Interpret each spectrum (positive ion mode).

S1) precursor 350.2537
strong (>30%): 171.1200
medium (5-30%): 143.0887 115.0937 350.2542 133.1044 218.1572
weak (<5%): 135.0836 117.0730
Candidate ion formulas, none certain: C18H40NOS2+ (score 0.11, explains 79%). tR 8.5 min.

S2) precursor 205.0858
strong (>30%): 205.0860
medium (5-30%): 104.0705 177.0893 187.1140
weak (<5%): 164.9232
Tentative composition C12H13O3+. A better scan would help confirm this. tR 9.1 min.

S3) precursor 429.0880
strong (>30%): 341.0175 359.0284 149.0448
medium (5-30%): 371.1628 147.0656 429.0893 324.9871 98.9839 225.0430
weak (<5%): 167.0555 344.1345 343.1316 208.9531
Reads as siloxane background ion. tR 9.2 min.

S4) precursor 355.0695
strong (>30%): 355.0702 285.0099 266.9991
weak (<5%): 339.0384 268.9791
Reads as siloxane background ion. tR 8.9 min.

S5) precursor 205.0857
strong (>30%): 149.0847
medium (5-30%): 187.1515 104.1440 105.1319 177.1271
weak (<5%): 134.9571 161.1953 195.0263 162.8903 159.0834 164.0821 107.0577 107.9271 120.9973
Tentative composition C12H13O3+. A better scan would help confirm this. Some main peaks are unassigned, so the spectrum may be mixed. tR 8.9 min.

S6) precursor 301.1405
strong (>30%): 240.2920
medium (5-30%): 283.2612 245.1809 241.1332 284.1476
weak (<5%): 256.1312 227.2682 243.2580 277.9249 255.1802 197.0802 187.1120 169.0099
Tentative composition C16H22NaO4+. A better scan would help confirm this. tR 9.1 min.

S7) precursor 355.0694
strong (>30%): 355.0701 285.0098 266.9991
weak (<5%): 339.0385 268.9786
Reads as siloxane background ion. tR 9.4 min.

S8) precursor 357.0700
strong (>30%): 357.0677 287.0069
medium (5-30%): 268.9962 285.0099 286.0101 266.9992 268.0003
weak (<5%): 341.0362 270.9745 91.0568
Candidate ion formulas, none certain: C15H12F3N2O5+ (score 0.12, explains 88%). tR 8.6 min.

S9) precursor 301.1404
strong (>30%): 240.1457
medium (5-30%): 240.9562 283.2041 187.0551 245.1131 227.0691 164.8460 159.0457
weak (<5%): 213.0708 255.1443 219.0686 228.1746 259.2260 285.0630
Tentative composition C16H22NaO4+. A better scan would help confirm this. tR 8.6 min.

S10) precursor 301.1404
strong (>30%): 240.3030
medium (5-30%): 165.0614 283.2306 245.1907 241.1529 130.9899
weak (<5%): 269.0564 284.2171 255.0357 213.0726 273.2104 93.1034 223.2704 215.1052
Ion formula C16H22NaO4+; adduct and structure open. This ion alone may not settle the call. tR 9.3 min.

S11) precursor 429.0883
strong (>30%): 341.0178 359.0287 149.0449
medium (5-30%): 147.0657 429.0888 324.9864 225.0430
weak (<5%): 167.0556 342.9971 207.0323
Reads as siloxane background ion. tR 9.3 min.

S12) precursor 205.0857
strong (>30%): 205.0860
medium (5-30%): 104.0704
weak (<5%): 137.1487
Tentative composition C12H13O3+. A better scan would help confirm this. tR 9.3 min.

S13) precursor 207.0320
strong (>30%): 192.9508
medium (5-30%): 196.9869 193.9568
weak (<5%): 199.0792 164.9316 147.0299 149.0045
Reads as inorganic or metal-containing ion. A better scan would help confirm this. tR 8.7 min.

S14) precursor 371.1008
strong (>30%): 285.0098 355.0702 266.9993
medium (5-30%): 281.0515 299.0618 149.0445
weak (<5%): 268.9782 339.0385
Reads as siloxane background ion. A better scan would help confirm this. tR 8.9 min.

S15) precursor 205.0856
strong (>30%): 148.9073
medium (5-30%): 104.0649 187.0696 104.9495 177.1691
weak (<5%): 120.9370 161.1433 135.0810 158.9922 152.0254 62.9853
Tentative composition C12H13O3+. A better scan would help confirm this. Some main peaks are unassigned, so the spectrum may be mixed. tR 8.5 min.

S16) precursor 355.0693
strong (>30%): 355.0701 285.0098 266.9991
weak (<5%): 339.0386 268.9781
Reads as siloxane background ion. tR 8.6 min.

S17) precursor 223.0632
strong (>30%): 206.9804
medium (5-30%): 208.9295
Reads as siloxane background ion. A better scan would help confirm this. tR 8.7 min.

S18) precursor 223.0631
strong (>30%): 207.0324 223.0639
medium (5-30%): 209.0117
Tentative composition C11H12ClN2O+. tR 8.8 min.

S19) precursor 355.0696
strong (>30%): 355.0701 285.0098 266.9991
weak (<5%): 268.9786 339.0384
Reads as siloxane background ion. tR 9.1 min.

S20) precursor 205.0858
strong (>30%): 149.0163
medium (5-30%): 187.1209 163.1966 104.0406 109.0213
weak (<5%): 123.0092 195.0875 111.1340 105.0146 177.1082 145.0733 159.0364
Tentative composition C12H13O3+. A better scan would help confirm this. Some main peaks are unassigned, so the spectrum may be mixed. tR 9.1 min.

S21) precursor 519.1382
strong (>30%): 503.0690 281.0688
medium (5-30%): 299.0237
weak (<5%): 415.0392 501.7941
Reads as siloxane background ion. A better scan would help confirm this. tR 8.6 min.

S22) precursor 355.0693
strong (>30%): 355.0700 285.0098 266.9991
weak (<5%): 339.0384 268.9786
Reads as siloxane background ion. tR 8.5 min.

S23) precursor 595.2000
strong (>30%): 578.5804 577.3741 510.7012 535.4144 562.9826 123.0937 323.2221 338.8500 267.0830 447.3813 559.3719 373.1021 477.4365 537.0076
Tentative composition C28H35O14+. Some main peaks are unassigned, so the spectrum may be mixed. tR 8.8 min.

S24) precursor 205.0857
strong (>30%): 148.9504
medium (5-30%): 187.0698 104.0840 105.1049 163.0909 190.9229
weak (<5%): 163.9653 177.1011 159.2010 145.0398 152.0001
Tentative composition C12H13O3+. A better scan would help confirm this. Some main peaks are unassigned, so the spectrum may be mixed. tR 9.3 min.

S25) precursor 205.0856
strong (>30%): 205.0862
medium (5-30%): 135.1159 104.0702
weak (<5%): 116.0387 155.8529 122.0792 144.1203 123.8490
Tentative composition C12H13O3+. A better scan would help confirm this. tR 9.5 min.

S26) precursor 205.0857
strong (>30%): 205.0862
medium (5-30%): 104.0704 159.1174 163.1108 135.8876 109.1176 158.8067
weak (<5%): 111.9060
Tentative composition C12H13O3+. A better scan would help confirm this. tR 8.9 min.

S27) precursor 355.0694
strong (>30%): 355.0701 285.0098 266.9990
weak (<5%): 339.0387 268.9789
Reads as siloxane background ion. tR 8.7 min.

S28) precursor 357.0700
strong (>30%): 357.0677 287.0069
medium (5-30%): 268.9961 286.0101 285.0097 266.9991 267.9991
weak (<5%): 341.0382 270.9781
Candidate ion formulas, none certain: C15H12F3N2O5+ (score 0.12, explains 90%). tR 8.8 min.

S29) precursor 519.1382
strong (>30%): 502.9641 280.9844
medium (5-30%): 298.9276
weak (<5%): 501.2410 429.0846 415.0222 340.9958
Reads as siloxane background ion. A better scan would help confirm this. tR 8.8 min.

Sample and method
Acquired on: LTQ Velos ETD
Run type: blank
Method: LC-MS/MS lipidomics positive mode
Title: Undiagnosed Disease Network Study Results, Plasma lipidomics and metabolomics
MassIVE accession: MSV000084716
